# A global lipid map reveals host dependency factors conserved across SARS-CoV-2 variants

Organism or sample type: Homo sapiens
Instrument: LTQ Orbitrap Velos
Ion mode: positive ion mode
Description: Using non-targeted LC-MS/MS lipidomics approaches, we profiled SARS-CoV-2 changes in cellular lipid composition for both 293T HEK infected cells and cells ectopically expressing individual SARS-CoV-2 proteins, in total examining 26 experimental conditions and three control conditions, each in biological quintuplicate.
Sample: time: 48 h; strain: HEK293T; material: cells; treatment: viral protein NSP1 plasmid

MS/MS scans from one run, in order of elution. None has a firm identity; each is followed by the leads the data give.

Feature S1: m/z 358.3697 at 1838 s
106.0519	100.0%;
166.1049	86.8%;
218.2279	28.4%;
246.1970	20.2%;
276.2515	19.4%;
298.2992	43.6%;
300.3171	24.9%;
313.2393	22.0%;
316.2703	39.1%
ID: Best ion formula, uncertain: C22H48NO2+.

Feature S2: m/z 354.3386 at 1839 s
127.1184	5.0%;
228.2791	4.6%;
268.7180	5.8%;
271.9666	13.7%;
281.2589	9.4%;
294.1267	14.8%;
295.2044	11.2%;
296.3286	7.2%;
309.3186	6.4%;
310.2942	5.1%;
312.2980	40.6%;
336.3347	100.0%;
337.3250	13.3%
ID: Best ion formula, uncertain: C22H44NO2+. This scan alone may not settle the call. Much of the strong signal is not assigned to this ion.

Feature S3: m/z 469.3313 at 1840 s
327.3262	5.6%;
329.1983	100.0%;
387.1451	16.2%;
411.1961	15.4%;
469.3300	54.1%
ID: Best ion formula, uncertain: C28H46NaO4+. This scan alone may not settle the call. Much of the strong signal is not assigned to this ion.
